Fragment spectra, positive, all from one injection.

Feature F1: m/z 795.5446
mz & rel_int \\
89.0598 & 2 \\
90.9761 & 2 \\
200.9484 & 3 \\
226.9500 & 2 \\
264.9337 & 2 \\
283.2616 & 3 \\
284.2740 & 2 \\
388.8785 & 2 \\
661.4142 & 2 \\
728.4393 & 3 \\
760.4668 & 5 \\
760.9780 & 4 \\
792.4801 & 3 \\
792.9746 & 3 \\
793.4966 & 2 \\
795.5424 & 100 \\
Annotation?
Best ion formula, uncertain: C39H80NaO14+. This ion alone may not settle the call. Retention time: 7.7 min.

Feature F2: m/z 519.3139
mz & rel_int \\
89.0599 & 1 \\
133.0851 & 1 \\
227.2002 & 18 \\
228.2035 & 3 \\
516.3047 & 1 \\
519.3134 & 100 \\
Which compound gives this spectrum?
Formula candidates: C30H47O5S+ 0.58. If right, neutral C30H46O5S, [M+H]+. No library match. Retention time: 6.9 min.

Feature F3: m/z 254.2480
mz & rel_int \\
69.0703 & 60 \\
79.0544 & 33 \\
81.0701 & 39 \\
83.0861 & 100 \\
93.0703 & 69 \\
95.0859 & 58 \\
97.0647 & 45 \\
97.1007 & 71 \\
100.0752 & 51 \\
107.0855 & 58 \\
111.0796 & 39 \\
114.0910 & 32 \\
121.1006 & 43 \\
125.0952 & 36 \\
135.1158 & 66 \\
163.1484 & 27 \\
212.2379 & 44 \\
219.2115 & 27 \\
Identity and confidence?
Ion C16H32NO+, likely [M+H]+ of C16H31NO; structure open. Retention time: 7.2 min.
Assigned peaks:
69.0703: C5H9+
79.0544: C6H7+
81.0701: C6H9+
83.0861: C6H11+
93.0703: C7H9+
95.0859: C7H11+
97.0647: C6H9O+
97.1007: C7H13+
100.0752: C5H10NO+
107.0855: C8H11+
111.0796: C7H11O+
114.0910: C6H12NO+
121.1006: C9H13+
125.0952: C8H13O+
135.1158: C10H15+
212.2379: C14H30N+ (C2H2O lost)

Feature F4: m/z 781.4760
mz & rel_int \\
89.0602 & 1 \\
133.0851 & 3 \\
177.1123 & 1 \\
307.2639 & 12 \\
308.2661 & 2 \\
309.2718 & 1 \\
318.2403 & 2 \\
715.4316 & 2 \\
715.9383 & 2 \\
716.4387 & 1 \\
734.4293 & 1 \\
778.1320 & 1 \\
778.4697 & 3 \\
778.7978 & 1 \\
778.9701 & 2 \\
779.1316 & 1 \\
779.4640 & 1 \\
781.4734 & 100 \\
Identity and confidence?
Best ion formula, uncertain: C42H69O13+. This scan alone may not settle the call. Retention time: 6.6 min.
Assigned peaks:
89.0602: C4H9O2+
133.0851: C6H13O3+
177.1123: C8H17O4+
307.2639: C20H35O2+
781.4734: C42H69O13+ precursor
Ranked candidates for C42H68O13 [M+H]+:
Saikosaponin A, CC1OC(OC2CCC3(C)C(CCC4(C)C3C=CC35OCC6(CCC(C)(C)CC63)C(O)CC45C)C2(C)CO)C(O)C(OC2OC(CO)C(O)C(O)C2O)C1O: 30%
not listed: 70%

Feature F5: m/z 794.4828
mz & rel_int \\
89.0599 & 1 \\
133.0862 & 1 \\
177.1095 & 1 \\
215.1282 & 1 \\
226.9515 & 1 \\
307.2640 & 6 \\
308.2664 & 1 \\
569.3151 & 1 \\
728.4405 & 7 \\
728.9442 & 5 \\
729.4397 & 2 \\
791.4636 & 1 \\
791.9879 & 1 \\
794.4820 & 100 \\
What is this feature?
Fragments with one fitting formula: 133.0862 C6H13O3+, 89.0599 C4H9O2+. No formula scored well. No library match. Retention time: 7.5 min.

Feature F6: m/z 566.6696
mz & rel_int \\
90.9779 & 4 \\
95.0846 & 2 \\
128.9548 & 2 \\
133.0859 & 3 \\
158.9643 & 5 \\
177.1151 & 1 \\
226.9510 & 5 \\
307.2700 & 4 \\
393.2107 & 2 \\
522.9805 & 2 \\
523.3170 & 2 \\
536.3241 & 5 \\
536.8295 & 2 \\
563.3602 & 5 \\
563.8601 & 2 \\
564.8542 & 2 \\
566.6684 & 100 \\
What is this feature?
Likely inorganic or metal-containing ion. This scan alone may not settle the call. Retention time: 7.5 min.

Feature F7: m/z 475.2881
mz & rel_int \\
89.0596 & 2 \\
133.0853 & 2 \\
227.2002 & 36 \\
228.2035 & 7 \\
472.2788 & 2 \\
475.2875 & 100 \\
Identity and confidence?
Formula candidates: C22H44NaO9+ 0.22; C28H43O4S+ 0.13. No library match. Retention time: 6.9 min.

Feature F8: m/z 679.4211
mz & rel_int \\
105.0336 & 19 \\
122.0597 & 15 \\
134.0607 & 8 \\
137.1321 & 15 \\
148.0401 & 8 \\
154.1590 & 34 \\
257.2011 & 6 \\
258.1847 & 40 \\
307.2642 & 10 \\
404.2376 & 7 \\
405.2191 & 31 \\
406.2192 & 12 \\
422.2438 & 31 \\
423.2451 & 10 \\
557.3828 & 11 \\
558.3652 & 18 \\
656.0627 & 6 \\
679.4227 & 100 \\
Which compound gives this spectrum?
Ion C42H55N4O4+, likely [M+H]+ of C42H54N4O4; structure open. Retention time: 6.5 min.
Assigned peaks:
105.0336: C7H5O+
122.0597: C7H8NO+
134.0607: C8H8NO+
137.1321: C10H17+
148.0401: C8H6NO2+
154.1590: C10H20N+
257.2011: C17H25N2+
258.1847: C17H24NO+
404.2376: C30H30N+
405.2191: C28H27N3+•
422.2438: C25H32N3O3+
557.3828: C35H49N4O2+
679.4227: C42H55N4O4+ precursor

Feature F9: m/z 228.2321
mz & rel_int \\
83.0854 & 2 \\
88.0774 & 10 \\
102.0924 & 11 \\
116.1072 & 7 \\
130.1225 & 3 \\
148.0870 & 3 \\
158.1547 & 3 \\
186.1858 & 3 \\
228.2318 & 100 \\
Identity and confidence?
The ion is C14H30NO+. This scan alone may not settle the call. Retention time: 7.0 min.

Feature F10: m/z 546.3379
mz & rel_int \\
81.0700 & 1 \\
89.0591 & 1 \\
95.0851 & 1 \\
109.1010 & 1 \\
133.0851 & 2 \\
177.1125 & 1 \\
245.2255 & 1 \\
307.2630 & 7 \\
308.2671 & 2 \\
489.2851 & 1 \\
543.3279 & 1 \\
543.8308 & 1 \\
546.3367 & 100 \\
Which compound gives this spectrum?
Fragments with one fitting formula: 109.1010 C8H13+, 95.0851 C7H11+, 89.0591 C4H9O2+, 81.0700 C6H9+. No formula scored well. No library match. Retention time: 6.7 min.

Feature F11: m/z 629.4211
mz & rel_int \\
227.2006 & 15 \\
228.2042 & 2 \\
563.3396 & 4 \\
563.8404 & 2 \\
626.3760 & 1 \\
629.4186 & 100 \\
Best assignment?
Formula candidates: C41H57O5+ 0.08. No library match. Retention time: 6.9 min.

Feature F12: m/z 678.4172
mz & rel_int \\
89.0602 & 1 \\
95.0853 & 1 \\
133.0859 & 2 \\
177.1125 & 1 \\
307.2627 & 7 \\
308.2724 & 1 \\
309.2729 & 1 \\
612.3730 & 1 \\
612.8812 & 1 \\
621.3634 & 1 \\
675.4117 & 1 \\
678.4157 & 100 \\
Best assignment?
Fragments with one fitting formula: 133.0859 C6H13O3+, 95.0853 C7H11+. Commonly read as 133.0859 (polyethylene glycol unit), though other structures fit. No formula scored well. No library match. Retention time: 6.7 min.

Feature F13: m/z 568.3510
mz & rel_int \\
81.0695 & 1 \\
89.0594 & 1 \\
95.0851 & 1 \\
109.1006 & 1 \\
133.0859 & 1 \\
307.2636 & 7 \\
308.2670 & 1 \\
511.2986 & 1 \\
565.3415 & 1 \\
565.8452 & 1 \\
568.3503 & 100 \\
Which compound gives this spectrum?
Fragments with one fitting formula: 133.0859 C6H13O3+, 109.1006 C8H13+, 95.0851 C7H11+, 89.0594 C4H9O2+, 81.0695 C6H9+. Commonly read as 133.0859 (polyethylene glycol unit), 89.0594 (polyethylene glycol unit), though other structures fit. No formula scored well. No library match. Retention time: 6.7 min.

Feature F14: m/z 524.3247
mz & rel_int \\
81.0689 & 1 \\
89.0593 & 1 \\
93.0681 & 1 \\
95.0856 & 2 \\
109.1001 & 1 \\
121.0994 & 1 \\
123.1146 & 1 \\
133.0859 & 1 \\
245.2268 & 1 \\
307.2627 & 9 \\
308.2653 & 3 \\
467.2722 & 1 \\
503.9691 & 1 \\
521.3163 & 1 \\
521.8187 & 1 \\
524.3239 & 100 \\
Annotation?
Fragments with one fitting formula: 133.0859 C6H13O3+, 95.0856 C7H11+, 89.0593 C4H9O2+. No formula scored well. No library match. Retention time: 6.8 min.

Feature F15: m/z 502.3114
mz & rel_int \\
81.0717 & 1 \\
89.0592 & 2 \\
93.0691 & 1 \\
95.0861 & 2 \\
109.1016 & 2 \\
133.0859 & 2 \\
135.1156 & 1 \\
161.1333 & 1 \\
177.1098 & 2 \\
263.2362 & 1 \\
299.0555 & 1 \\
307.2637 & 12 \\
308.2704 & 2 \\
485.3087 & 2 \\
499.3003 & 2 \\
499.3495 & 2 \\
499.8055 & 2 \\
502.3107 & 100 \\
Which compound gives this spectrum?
Fragments with one fitting formula: 133.0859 C6H13O3+, 109.1016 C8H13+, 93.0691 C7H9+, 89.0592 C4H9O2+. Commonly read as 133.0859 (polyethylene glycol unit), 89.0592 (polyethylene glycol unit), though other structures fit. No formula scored well. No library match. Retention time: 6.8 min.

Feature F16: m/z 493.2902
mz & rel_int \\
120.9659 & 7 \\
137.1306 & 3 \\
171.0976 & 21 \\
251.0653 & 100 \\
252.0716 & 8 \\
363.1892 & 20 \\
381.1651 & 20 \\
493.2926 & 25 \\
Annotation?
Ion C22H47NaO8P+, likely [M+Na]+ of C22H47O8P; structure open. Retention time: 7.1 min.
Assigned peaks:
251.0653: C7H17NaO6P+
363.1892: C15H33NaO6P+
381.1651: C14H31NaO8P+
493.2926: C22H47NaO8P+ precursor

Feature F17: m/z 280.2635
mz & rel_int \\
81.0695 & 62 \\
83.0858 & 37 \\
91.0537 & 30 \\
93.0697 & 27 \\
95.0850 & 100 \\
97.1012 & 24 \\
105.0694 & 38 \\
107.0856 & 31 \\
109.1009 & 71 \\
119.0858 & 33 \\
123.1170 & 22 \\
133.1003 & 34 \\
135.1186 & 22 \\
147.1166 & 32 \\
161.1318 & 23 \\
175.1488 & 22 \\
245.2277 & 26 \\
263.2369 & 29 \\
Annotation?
A weak lead: FA 18:2 amide, C18H33NO, [M+H]+. Retention time: 7.5 min.
Assigned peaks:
81.0695: C6H9+
83.0858: C6H11+
91.0537: C7H7+
93.0697: C7H9+
95.0850: C7H11+
97.1012: C7H13+
105.0694: C8H9+
107.0856: C8H11+
109.1009: C8H13+
119.0858: C9H11+
123.1170: C9H15+
133.1003: C10H13+
147.1166: C11H15+
263.2369: C18H31O+ (NH3 lost)

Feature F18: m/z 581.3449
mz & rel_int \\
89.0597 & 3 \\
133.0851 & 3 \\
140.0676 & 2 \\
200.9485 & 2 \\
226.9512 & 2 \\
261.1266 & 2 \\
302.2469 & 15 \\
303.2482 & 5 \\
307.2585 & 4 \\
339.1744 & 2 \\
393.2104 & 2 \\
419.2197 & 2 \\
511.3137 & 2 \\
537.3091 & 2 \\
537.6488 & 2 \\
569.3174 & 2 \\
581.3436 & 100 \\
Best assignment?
Best ion formula, uncertain: C33H54ClO4S+. This scan alone may not settle the call. Retention time: 7.5 min.

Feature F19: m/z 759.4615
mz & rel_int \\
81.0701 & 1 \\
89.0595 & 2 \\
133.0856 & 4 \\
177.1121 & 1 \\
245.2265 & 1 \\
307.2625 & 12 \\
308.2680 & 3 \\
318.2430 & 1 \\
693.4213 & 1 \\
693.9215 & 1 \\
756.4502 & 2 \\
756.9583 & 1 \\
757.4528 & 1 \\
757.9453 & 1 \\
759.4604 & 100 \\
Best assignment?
Fragments with one fitting formula: 133.0856 C6H13O3+, 89.0595 C4H9O2+. Commonly read as 133.0856 (polyethylene glycol unit), though other structures fit. No formula scored well. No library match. Retention time: 6.5 min.

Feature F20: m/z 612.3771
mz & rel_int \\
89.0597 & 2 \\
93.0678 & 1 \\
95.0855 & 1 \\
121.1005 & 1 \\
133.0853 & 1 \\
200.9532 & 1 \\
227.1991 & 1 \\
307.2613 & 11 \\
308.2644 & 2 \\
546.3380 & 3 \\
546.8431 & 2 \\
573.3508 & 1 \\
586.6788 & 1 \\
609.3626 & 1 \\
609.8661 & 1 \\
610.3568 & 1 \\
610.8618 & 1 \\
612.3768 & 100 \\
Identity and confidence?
Fragments with one fitting formula: 121.1005 C9H13+, 95.0855 C7H11+, 89.0597 C4H9O2+. Commonly read as 89.0597 (polyethylene glycol unit), though other structures fit. No formula scored well. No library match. Retention time: 6.8 min.

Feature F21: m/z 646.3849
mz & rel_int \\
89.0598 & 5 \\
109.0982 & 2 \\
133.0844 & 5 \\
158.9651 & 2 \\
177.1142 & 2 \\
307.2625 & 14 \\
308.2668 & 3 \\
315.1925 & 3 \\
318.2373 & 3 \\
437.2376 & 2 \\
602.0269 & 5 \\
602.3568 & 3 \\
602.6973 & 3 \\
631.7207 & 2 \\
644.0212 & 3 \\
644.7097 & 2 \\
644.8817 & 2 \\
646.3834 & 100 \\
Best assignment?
Fragments with one fitting formula: 89.0598 C4H9O2+. Commonly read as 89.0598 (polyethylene glycol unit), though other structures fit. No formula scored well. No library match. Retention time: 6.6 min.

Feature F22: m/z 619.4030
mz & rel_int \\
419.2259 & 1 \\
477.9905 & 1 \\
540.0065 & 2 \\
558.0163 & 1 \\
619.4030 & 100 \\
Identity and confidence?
Best ion formula, uncertain: C30H60NaO11+. This scan alone may not settle the call. Retention time: 7.0 min.

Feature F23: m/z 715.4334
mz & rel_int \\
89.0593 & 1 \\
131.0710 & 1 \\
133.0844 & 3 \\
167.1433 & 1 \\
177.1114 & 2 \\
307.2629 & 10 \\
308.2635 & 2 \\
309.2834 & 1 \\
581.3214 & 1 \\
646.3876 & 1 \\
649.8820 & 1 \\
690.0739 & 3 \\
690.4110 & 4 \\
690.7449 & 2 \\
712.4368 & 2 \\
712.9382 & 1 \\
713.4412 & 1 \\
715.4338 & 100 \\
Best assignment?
Fragments with one fitting formula: 167.1433 C11H19O+, 89.0593 C4H9O2+. No formula scored well. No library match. Retention time: 6.5 min.

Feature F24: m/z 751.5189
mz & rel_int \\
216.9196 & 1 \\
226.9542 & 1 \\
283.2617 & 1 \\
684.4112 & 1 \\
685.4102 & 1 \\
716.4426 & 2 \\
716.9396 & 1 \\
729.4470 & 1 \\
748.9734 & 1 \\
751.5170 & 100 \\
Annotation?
Best ion formula, uncertain: C37H76NaO13+. This ion alone may not settle the call. Retention time: 7.7 min.

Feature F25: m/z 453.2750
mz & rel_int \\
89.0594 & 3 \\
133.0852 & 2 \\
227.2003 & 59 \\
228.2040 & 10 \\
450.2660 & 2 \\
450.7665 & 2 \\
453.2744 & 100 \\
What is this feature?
[M+H]+ of C27H36N2O4; best candidate, uncertain: Repaglinide, CCOc1cc(CC(=O)NC(CC(C)C)c2ccccc2N2CCCCC2)ccc1C(=O)O. This scan alone may not settle the call. Retention time: 6.9 min.
Assigned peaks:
227.2003: C14H27O2+
453.2744: C27H37N2O4+ precursor
Ranked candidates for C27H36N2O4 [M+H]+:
Repaglinide, CCOc1cc(CC(=O)NC(CC(C)C)c2ccccc2N2CCCCC2)ccc1C(=O)O: 56%
not listed: 44%

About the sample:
Source given for the study: Marine Sediment
MS platform: impact
Extract: 50% methanol
Method: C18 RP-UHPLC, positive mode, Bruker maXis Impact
Material: marine reef sediment
Title: SEED Sediment Samples Dec 2018
